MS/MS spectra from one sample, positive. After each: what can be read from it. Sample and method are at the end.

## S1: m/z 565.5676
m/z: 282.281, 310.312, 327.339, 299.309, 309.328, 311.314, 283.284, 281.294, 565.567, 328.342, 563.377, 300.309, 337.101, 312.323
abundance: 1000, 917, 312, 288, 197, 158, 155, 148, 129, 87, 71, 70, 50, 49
ion: C18H36NO+, C20H40NO+, C20H43N2O+, C18H39N2O+, C20H41N2+, -, -, C18H37N2+, precursor, -, -, -, -, C20H42NO+
Call: [M+H]+ of C36H72N2O2; probably N-[2-(hexadecanoylamino)ethyl]octadecanamide, CCCCCCCCCCCCCCCCCC(=O)NCCNC(=O)CCCCCCCCCCCCCCC or a near isomer. Class: Fatty Acyls. Confidence 0.73. Retention time: 548 s.
Ranked candidates for C36H72N2O2 [M+H]+: N-[2-(hexadecanoylamino)ethyl]octadecanamide, CCCCCCCCCCCCCCCCCC(=O)NCCNC(=O)CCCCCCCCCCCCCCC 0.73 | other 0.27

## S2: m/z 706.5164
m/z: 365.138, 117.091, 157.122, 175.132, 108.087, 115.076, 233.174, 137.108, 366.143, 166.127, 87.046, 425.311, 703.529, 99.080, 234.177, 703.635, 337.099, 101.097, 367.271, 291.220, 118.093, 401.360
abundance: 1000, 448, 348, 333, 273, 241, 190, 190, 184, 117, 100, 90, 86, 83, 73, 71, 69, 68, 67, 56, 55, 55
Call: Low-mass fragments fit 137.108 C8H13N2+, 87.046 C4H7O2+. Retention time: 552 s.

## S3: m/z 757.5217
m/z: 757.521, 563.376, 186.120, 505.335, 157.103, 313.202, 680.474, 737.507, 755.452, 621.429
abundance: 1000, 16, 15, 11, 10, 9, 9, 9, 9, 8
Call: Tentative composition C43H75NaO7P+. This ion alone may not settle the call. Retention time: 561 s.

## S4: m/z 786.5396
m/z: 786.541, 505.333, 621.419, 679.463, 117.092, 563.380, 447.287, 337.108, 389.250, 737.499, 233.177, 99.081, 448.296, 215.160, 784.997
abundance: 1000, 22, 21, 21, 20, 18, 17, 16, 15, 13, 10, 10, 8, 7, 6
ion: precursor, -, -, -, C6H13O2+, -, -, -, -, -, C12H25O4+, C6H11O+, -, -, -
Call: Likely the lipid PC O-36:6 (C44H78NO7P, [M+Na]+). This ion alone may not settle the call. Confidence 0.72. Retention time: 574 s.

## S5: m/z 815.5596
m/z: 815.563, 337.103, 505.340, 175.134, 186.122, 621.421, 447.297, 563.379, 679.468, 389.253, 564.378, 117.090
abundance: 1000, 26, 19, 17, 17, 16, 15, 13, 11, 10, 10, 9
ion: precursor, -, -, C9H19O3+, -, -, -, C31H57NaO5P+, -, -, -, C6H13O2+
Call: Tentative composition C46H81NaO8P+. This ion alone may not settle the call. Confidence 0.76. Retention time: 585 s.

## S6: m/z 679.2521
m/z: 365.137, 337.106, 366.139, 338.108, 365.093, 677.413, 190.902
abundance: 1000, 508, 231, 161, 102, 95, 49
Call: Tentative formulas, best first: C40H39O10+ (85% of fragment height); C38H40NaO10+ (85% of fragment height); C29H43O18+ (85% of fragment height). Retention time: 606 s.

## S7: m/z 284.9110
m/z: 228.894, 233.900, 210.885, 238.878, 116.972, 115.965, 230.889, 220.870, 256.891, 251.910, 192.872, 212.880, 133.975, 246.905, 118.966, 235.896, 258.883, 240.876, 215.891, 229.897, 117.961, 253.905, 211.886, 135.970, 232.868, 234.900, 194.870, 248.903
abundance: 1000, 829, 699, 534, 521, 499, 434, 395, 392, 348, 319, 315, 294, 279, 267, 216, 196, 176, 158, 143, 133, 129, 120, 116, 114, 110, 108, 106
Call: Likely inorganic or metal-containing ion. Confidence 0.80. Retention time: 630 s.

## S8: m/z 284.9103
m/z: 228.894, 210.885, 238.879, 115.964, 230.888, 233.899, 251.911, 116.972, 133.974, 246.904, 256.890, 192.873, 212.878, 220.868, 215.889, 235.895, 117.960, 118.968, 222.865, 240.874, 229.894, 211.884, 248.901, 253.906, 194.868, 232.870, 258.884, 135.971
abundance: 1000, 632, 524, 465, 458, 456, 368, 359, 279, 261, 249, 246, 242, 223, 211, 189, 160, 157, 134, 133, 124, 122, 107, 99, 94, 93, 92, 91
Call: Likely inorganic or metal-containing ion. Confidence 0.80. Retention time: 661 s.

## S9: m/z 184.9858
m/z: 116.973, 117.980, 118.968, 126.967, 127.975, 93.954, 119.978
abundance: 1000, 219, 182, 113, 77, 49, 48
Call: Likely inorganic or metal-containing ion. Confidence 0.80. Retention time: 670 s.

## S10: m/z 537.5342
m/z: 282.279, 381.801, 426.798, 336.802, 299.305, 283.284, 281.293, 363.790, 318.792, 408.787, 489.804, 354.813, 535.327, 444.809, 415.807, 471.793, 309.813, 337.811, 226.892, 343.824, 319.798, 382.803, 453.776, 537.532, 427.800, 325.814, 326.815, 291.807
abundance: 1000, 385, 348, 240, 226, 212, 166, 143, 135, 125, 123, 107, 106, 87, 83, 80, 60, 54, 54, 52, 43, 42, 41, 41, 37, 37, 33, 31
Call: Tentatively N-[2-(hexadecanoylamino)ethyl]hexadecanamide, CCCCCCCCCCCCCCCC(=O)NCCNC(=O)CCCCCCCCCCCCCCC or a related isomer (C34H68N2O2, [M+H]+). Some main peaks are unassigned, so the spectrum may be mixed. Retention time: 677 s.

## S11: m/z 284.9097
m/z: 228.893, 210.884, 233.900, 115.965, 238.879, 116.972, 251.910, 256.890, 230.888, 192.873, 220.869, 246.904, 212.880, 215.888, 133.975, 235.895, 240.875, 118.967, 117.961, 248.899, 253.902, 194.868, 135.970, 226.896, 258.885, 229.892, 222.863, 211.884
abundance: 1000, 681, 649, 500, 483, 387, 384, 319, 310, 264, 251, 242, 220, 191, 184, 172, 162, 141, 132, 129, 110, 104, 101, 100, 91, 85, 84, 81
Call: Likely inorganic or metal-containing ion. Confidence 0.80. Retention time: 695 s.

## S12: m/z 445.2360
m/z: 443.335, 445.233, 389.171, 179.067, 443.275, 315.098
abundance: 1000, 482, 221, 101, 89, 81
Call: Tentative composition C20H39NaO7P+. A better scan would help confirm this. Retention time: 701 s.

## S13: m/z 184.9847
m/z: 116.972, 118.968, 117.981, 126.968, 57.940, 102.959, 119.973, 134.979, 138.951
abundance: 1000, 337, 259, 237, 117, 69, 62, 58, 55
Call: Likely inorganic or metal-containing ion. Confidence 0.80. Retention time: 704 s.

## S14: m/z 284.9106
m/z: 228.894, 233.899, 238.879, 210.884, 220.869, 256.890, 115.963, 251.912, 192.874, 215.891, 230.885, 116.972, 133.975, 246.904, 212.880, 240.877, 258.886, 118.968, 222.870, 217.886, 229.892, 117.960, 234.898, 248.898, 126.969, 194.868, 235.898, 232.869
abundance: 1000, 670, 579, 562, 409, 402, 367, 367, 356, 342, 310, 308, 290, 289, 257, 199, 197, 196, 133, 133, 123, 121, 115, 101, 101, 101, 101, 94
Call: Likely inorganic or metal-containing ion. Confidence 0.80. Retention time: 725 s.

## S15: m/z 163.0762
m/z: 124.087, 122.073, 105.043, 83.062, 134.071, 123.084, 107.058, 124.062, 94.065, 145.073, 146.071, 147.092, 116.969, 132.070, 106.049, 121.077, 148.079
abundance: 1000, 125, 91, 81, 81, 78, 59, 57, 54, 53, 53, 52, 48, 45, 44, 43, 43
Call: Tentative composition C10H11O2+. Some main peaks are unassigned, so the spectrum may be mixed. Retention time: 729 s.

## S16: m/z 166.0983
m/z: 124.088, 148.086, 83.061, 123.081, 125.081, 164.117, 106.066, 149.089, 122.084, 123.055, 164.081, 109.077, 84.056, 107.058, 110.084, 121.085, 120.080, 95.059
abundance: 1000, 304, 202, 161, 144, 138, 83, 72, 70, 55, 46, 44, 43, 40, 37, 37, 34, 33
ion: C6H10N3+ (loss of C2H2O), C8H10N3+ (loss of H2O), C4H7N2+ (loss of C4H5NO), -, -, -, C7H8N+ (loss of CH4N2O), -, -, C6H7N2O+ (loss of C2H5N), -, C6H9N2+ (loss of C2H3NO), C3H6N3+ (loss of C5H6O), -, -, -, -, -
Call: Ion C8H12N3O+, likely [M+H]+ of C8H11N3O; structure open. A better scan would help confirm this. Confidence 0.81. Retention time: 730 s.
Ranked candidates for C8H11N3O [M+H]+: N-(2,5-dimethylpyrimidin-4-yl)acetamide, CC(=O)Nc1nc(C)ncc1C (in silico) 0.07 | CC(=O)Nc1cnc(C)nc1C (in silico) 0.03 | CC(=O)Nc1nc(C)cnc1C (in silico) 0.03 | other 0.87

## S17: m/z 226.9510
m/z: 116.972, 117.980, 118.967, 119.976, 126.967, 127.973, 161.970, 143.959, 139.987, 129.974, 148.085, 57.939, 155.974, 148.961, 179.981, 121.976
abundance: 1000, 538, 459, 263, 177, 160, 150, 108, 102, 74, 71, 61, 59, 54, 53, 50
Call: Likely inorganic or metal-containing ion. Confidence 0.80. Retention time: 732 s.

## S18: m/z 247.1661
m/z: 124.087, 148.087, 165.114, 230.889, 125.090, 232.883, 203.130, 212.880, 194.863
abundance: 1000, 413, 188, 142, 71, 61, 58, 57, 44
ion: C6H10N3+ (loss of C6H9N3), C8H10N3+ (loss of C4H9N3), C8H13N4+ (loss of C4H6N2), -, -, -, C11H15N4+ (loss of CH4N2), -, -
Call: Tentative composition C12H19N6+. Confidence 0.74. Retention time: 732 s.

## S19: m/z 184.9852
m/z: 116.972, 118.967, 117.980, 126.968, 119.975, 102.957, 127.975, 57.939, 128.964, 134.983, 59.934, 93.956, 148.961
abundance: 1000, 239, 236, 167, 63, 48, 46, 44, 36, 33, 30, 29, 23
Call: Likely inorganic or metal-containing ion. Confidence 0.80. Retention time: 733 s.

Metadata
Species: Homo sapiens
Instrument: maXis
Preparation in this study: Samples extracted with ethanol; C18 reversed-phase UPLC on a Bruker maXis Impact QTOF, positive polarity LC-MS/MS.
Clinical group: healthy late preterm infant
Material: skin swab
Method: C18 RP-UPLC maXis Impact positive mode
Keywords: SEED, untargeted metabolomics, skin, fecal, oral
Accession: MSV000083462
